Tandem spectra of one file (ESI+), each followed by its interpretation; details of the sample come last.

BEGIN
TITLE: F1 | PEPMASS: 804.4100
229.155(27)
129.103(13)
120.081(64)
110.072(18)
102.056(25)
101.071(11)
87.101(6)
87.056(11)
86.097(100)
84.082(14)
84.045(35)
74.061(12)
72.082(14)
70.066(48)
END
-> Low-mass fragments fit 120.081 C8H10N+, 102.056 C4H8NO2+, 101.071 C4H9N2O+, 87.056 C3H7N2O+, 86.097 C5H12N+, 84.082 C5H10N+, 84.045 C4H6NO+, 74.061 C3H8NO+, 72.082 C4H10N+, 70.066 C4H8N+. Often a marker: 120.081 (phenylalanine immonium), 86.097 (leucine or isoleucine immonium), 84.045 (glutamate or glutamine fragment); isomers are possible. Retention time: 9.2 min.

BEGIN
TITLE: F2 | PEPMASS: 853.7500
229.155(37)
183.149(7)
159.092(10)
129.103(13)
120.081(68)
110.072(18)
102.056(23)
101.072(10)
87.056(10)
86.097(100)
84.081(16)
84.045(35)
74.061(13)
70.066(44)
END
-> Low-mass fragments fit 159.092 C10H11N2+, 120.081 C8H10N+, 102.056 C4H8NO2+, 101.072 C4H9N2O+, 87.056 C3H7N2O+, 86.097 C5H12N+, 84.081 C5H10N+, 84.045 C4H6NO+, 74.061 C3H8NO+, 70.066 C4H8N+. Often a marker: 120.081 (phenylalanine immonium), 86.097 (leucine or isoleucine immonium), 84.081 (lysine or pipecolate immonium); isomers are possible. Retention time: 9.3 min.

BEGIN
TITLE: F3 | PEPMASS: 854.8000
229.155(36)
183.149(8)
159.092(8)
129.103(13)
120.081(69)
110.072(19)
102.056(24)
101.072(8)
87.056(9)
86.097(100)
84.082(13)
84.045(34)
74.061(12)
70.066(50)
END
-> Low-mass fragments fit 120.081 C8H10N+, 102.056 C4H8NO2+, 101.072 C4H9N2O+, 87.056 C3H7N2O+, 86.097 C5H12N+, 84.082 C5H10N+, 84.045 C4H6NO+, 74.061 C3H8NO+, 70.066 C4H8N+. Often a marker: 120.081 (phenylalanine immonium), 86.097 (leucine or isoleucine immonium), 84.045 (glutamate or glutamine fragment); isomers are possible. Retention time: 9.3 min.

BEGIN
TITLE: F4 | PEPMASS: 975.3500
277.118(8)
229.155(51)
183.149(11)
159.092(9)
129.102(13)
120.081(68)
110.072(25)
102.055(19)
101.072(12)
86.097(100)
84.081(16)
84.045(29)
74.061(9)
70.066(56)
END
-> Low-mass fragments fit 120.081 C8H10N+, 102.055 C4H8NO2+, 101.072 C4H9N2O+, 86.097 C5H12N+, 84.081 C5H10N+, 84.045 C4H6NO+, 74.061 C3H8NO+, 70.066 C4H8N+. Often a marker: 120.081 (phenylalanine immonium), 86.097 (leucine or isoleucine immonium), 84.081 (lysine or pipecolate immonium); isomers are possible. Retention time: 9.2 min.

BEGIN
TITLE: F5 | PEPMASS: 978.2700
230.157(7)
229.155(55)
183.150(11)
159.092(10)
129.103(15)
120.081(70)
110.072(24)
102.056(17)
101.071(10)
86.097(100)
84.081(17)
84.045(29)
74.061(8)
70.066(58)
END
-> Low-mass fragments fit 159.092 C10H11N2+, 120.081 C8H10N+, 102.056 C4H8NO2+, 101.071 C4H9N2O+, 86.097 C5H12N+, 84.081 C5H10N+, 84.045 C4H6NO+, 74.061 C3H8NO+, 70.066 C4H8N+. Often a marker: 120.081 (phenylalanine immonium), 86.097 (leucine or isoleucine immonium), 84.081 (lysine or pipecolate immonium); isomers are possible. Retention time: 9.3 min.

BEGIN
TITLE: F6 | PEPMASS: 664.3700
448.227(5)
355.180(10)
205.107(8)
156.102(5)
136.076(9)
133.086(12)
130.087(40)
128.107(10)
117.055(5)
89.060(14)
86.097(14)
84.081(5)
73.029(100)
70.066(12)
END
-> Low-mass fragments fit 117.055 C5H9O3+, 89.060 C4H9O2+, 86.097 C5H12N+, 84.081 C5H10N+, 73.029 C3H5O2+, 70.066 C4H8N+. Candidate ion formulas, none certain: C35H54NO11+ (97% of fragment height). Retention time: 9.2 min.

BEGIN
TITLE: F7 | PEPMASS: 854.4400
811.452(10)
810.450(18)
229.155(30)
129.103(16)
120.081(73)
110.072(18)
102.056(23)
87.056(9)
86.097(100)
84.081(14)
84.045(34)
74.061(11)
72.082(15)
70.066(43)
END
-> Low-mass fragments fit 120.081 C8H10N+, 102.056 C4H8NO2+, 87.056 C3H7N2O+, 86.097 C5H12N+, 84.081 C5H10N+, 84.045 C4H6NO+, 74.061 C3H8NO+, 72.082 C4H10N+, 70.066 C4H8N+. Often a marker: 120.081 (phenylalanine immonium), 86.097 (leucine or isoleucine immonium), 84.045 (glutamate or glutamine fragment); isomers are possible. Retention time: 9.2 min.

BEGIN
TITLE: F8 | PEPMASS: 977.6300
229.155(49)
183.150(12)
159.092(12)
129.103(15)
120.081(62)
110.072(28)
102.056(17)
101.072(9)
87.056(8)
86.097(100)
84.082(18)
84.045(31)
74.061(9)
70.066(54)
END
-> Low-mass fragments fit 120.081 C8H10N+, 102.056 C4H8NO2+, 101.072 C4H9N2O+, 87.056 C3H7N2O+, 86.097 C5H12N+, 84.082 C5H10N+, 84.045 C4H6NO+, 74.061 C3H8NO+, 70.066 C4H8N+. Often a marker: 120.081 (phenylalanine immonium), 86.097 (leucine or isoleucine immonium), 84.082 (lysine or pipecolate immonium); isomers are possible. Retention time: 9.4 min.

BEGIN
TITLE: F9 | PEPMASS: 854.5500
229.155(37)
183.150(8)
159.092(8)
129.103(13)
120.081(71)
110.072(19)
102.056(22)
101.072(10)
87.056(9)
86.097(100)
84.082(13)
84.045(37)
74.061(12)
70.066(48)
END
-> Low-mass fragments fit 159.092 C10H11N2+, 120.081 C8H10N+, 102.056 C4H8NO2+, 101.072 C4H9N2O+, 87.056 C3H7N2O+, 86.097 C5H12N+, 84.082 C5H10N+, 84.045 C4H6NO+, 74.061 C3H8NO+, 70.066 C4H8N+. Often a marker: 120.081 (phenylalanine immonium), 86.097 (leucine or isoleucine immonium), 84.045 (glutamate or glutamine fragment); isomers are possible. Retention time: 9.3 min.

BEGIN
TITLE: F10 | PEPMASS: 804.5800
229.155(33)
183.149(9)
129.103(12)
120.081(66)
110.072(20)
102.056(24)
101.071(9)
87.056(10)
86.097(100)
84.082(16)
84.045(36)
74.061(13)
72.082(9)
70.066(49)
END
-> Low-mass fragments fit 120.081 C8H10N+, 102.056 C4H8NO2+, 101.071 C4H9N2O+, 87.056 C3H7N2O+, 86.097 C5H12N+, 84.082 C5H10N+, 84.045 C4H6NO+, 74.061 C3H8NO+, 72.082 C4H10N+, 70.066 C4H8N+. Often a marker: 120.081 (phenylalanine immonium), 86.097 (leucine or isoleucine immonium), 84.082 (lysine or pipecolate immonium); isomers are possible. Retention time: 9.4 min.

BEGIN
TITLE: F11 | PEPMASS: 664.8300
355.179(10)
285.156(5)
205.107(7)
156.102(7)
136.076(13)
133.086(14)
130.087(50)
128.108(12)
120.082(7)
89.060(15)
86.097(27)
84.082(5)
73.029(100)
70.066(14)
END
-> Low-mass fragments fit 120.082 C8H10N+, 89.060 C4H9O2+, 86.097 C5H12N+, 84.082 C5H10N+, 73.029 C3H5O2+, 70.066 C4H8N+. Often a marker: 89.060 (polyethylene glycol unit); isomers are possible. Retention time: 9.3 min.

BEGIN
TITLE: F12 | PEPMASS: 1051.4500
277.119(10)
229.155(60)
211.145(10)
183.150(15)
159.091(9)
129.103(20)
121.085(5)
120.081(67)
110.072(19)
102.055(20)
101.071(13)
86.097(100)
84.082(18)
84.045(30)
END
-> Low-mass fragments fit 120.081 C8H10N+, 102.055 C4H8NO2+, 101.071 C4H9N2O+, 86.097 C5H12N+, 84.082 C5H10N+, 84.045 C4H6NO+. Often a marker: 120.081 (phenylalanine immonium), 86.097 (leucine or isoleucine immonium), 84.082 (lysine or pipecolate immonium); isomers are possible. Retention time: 9.2 min.

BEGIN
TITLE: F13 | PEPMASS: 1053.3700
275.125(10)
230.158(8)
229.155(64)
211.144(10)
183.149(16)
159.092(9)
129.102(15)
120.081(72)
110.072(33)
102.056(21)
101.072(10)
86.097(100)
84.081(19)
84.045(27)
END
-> Low-mass fragments fit 120.081 C8H10N+, 102.056 C4H8NO2+, 101.072 C4H9N2O+, 86.097 C5H12N+, 84.081 C5H10N+, 84.045 C4H6NO+. Often a marker: 120.081 (phenylalanine immonium), 86.097 (leucine or isoleucine immonium), 84.081 (lysine or pipecolate immonium); isomers are possible. Retention time: 9.3 min.

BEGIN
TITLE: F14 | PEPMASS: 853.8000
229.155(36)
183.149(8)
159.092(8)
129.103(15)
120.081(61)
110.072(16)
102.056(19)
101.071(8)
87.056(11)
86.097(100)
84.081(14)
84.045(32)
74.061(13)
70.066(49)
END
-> Low-mass fragments fit 120.081 C8H10N+, 102.056 C4H8NO2+, 101.071 C4H9N2O+, 87.056 C3H7N2O+, 86.097 C5H12N+, 84.081 C5H10N+, 84.045 C4H6NO+, 74.061 C3H8NO+, 70.066 C4H8N+. Often a marker: 120.081 (phenylalanine immonium), 86.097 (leucine or isoleucine immonium), 84.045 (glutamate or glutamine fragment); isomers are possible. Retention time: 9.2 min.

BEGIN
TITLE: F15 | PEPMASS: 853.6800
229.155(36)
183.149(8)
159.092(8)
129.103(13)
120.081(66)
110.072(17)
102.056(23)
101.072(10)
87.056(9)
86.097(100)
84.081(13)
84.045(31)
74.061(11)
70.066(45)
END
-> Low-mass fragments fit 159.092 C10H11N2+, 120.081 C8H10N+, 102.056 C4H8NO2+, 101.072 C4H9N2O+, 87.056 C3H7N2O+, 86.097 C5H12N+, 84.081 C5H10N+, 84.045 C4H6NO+, 74.061 C3H8NO+, 70.066 C4H8N+. Often a marker: 120.081 (phenylalanine immonium), 86.097 (leucine or isoleucine immonium), 84.045 (glutamate or glutamine fragment); isomers are possible. Retention time: 9.2 min.

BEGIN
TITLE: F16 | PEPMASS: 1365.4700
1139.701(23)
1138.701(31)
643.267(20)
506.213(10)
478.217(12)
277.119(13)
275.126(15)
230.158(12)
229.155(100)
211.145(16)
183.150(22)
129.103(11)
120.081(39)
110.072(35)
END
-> Low-mass fragments fit 120.081 C8H10N+. Often a marker: 120.081 (phenylalanine immonium); isomers are possible. Retention time: 9.2 min.

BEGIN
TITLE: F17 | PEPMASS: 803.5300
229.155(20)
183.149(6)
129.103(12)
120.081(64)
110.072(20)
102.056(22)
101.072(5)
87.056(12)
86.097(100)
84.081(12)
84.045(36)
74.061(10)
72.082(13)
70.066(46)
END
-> Low-mass fragments fit 120.081 C8H10N+, 102.056 C4H8NO2+, 101.072 C4H9N2O+, 87.056 C3H7N2O+, 86.097 C5H12N+, 84.081 C5H10N+, 84.045 C4H6NO+, 74.061 C3H8NO+, 72.082 C4H10N+, 70.066 C4H8N+. Often a marker: 120.081 (phenylalanine immonium), 86.097 (leucine or isoleucine immonium), 84.045 (glutamate or glutamine fragment); isomers are possible. Retention time: 9.1 min.

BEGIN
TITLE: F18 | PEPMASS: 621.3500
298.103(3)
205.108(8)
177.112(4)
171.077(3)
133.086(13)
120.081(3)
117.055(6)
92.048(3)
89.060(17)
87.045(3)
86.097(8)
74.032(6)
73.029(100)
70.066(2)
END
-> Likely formula C26H50O15 ([M+NH4]+, ion C26H54NO15+). Class: Carboxylic acids and derivatives. The selected precursor is its M+1 isotope peak. Retention time: 9.2 min.

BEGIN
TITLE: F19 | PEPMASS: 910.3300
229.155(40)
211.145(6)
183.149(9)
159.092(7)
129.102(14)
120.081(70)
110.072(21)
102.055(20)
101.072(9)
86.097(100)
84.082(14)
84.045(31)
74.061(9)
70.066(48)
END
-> Low-mass fragments fit 120.081 C8H10N+, 102.055 C4H8NO2+, 101.072 C4H9N2O+, 86.097 C5H12N+, 84.082 C5H10N+, 84.045 C4H6NO+, 74.061 C3H8NO+, 70.066 C4H8N+. Often a marker: 120.081 (phenylalanine immonium), 86.097 (leucine or isoleucine immonium), 84.045 (glutamate or glutamine fragment); isomers are possible. Retention time: 9.3 min.

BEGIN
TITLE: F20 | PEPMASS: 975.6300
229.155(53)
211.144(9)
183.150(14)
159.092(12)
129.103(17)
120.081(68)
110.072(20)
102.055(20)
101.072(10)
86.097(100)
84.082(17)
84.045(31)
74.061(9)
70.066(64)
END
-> Low-mass fragments fit 120.081 C8H10N+, 102.055 C4H8NO2+, 101.072 C4H9N2O+, 86.097 C5H12N+, 84.082 C5H10N+, 84.045 C4H6NO+, 74.061 C3H8NO+, 70.066 C4H8N+. Often a marker: 120.081 (phenylalanine immonium), 86.097 (leucine or isoleucine immonium), 84.082 (lysine or pipecolate immonium); isomers are possible. Retention time: 9.4 min.

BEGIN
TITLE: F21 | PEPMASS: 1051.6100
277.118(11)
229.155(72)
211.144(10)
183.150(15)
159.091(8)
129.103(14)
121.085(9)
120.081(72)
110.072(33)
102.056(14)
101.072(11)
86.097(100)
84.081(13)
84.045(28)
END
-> Low-mass fragments fit 120.081 C8H10N+, 102.056 C4H8NO2+, 101.072 C4H9N2O+, 86.097 C5H12N+, 84.081 C5H10N+, 84.045 C4H6NO+. Often a marker: 120.081 (phenylalanine immonium), 86.097 (leucine or isoleucine immonium), 84.045 (glutamate or glutamine fragment); isomers are possible. Retention time: 9.4 min.

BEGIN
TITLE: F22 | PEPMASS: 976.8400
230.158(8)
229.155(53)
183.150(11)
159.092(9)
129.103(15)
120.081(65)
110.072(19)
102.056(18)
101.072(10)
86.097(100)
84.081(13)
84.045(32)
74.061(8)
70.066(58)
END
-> Low-mass fragments fit 159.092 C10H11N2+, 120.081 C8H10N+, 102.056 C4H8NO2+, 101.072 C4H9N2O+, 86.097 C5H12N+, 84.081 C5H10N+, 84.045 C4H6NO+, 74.061 C3H8NO+, 70.066 C4H8N+. Often a marker: 120.081 (phenylalanine immonium), 86.097 (leucine or isoleucine immonium), 84.045 (glutamate or glutamine fragment); isomers are possible. Retention time: 9.3 min.

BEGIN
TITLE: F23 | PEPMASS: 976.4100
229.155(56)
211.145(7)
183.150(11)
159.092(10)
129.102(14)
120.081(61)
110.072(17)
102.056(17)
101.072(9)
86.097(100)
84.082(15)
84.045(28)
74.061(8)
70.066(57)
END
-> Low-mass fragments fit 159.092 C10H11N2+, 120.081 C8H10N+, 102.056 C4H8NO2+, 101.072 C4H9N2O+, 86.097 C5H12N+, 84.082 C5H10N+, 84.045 C4H6NO+, 74.061 C3H8NO+, 70.066 C4H8N+. Often a marker: 120.081 (phenylalanine immonium), 86.097 (leucine or isoleucine immonium), 84.082 (lysine or pipecolate immonium); isomers are possible. Retention time: 9.3 min.

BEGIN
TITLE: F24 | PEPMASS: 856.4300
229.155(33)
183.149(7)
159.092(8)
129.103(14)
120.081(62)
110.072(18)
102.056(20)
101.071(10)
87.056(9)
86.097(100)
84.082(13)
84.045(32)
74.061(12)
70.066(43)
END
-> Low-mass fragments fit 159.092 C10H11N2+, 120.081 C8H10N+, 102.056 C4H8NO2+, 101.071 C4H9N2O+, 87.056 C3H7N2O+, 86.097 C5H12N+, 84.082 C5H10N+, 84.045 C4H6NO+, 74.061 C3H8NO+, 70.066 C4H8N+. Often a marker: 120.081 (phenylalanine immonium), 86.097 (leucine or isoleucine immonium), 84.045 (glutamate or glutamine fragment); isomers are possible. Retention time: 9.3 min.

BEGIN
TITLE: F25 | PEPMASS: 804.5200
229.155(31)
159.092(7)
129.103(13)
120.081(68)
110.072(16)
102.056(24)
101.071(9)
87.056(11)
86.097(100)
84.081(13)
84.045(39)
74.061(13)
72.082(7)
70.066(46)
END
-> Low-mass fragments fit 159.092 C10H11N2+, 120.081 C8H10N+, 102.056 C4H8NO2+, 101.071 C4H9N2O+, 87.056 C3H7N2O+, 86.097 C5H12N+, 84.081 C5H10N+, 84.045 C4H6NO+, 74.061 C3H8NO+, 72.082 C4H10N+, 70.066 C4H8N+. Often a marker: 120.081 (phenylalanine immonium), 86.097 (leucine or isoleucine immonium), 84.045 (glutamate or glutamine fragment); isomers are possible. Retention time: 9.2 min.

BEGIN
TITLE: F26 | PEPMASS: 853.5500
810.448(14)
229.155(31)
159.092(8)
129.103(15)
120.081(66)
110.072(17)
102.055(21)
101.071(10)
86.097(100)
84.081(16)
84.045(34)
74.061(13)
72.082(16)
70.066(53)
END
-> Low-mass fragments fit 159.092 C10H11N2+, 120.081 C8H10N+, 102.055 C4H8NO2+, 101.071 C4H9N2O+, 86.097 C5H12N+, 84.081 C5H10N+, 84.045 C4H6NO+, 74.061 C3H8NO+, 72.082 C4H10N+, 70.066 C4H8N+. Often a marker: 120.081 (phenylalanine immonium), 86.097 (leucine or isoleucine immonium), 84.081 (lysine or pipecolate immonium); isomers are possible. Retention time: 9.1 min.

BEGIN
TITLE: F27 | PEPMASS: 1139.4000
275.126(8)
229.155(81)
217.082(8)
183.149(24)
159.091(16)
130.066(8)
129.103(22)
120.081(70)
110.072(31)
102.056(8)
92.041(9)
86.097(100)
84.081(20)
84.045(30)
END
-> Low-mass fragments fit 130.066 C9H8N+, 120.081 C8H10N+, 102.056 C4H8NO2+, 86.097 C5H12N+, 84.081 C5H10N+, 84.045 C4H6NO+. Often a marker: 120.081 (phenylalanine immonium), 86.097 (leucine or isoleucine immonium), 84.081 (lysine or pipecolate immonium); isomers are possible. Retention time: 9.4 min.

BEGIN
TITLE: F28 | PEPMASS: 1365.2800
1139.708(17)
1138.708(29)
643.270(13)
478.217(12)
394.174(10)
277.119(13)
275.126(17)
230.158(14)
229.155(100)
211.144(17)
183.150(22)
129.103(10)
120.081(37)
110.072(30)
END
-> Low-mass fragments fit 120.081 C8H10N+. Often a marker: 120.081 (phenylalanine immonium); isomers are possible. Retention time: 9.3 min.

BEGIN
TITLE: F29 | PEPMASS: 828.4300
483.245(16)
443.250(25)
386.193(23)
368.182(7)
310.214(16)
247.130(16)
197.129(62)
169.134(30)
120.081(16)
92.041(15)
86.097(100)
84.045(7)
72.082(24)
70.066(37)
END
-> Low-mass fragments fit 120.081 C8H10N+, 86.097 C5H12N+, 84.045 C4H6NO+, 72.082 C4H10N+, 70.066 C4H8N+. Often a marker: 120.081 (phenylalanine immonium), 86.097 (leucine or isoleucine immonium), 70.066 (proline immonium); isomers are possible. Retention time: 9.2 min.

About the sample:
Source: Nostoc punctiforme
Mass spectrometer: Q Exactive
Preparation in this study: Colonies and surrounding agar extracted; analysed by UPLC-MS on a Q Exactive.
Sample: strain: ATCC 29133 (PCC 73102); genotype: pks2 knockout; extract: colony and surrounding agar
Title: Nostoc punctiforme ATCC 29133
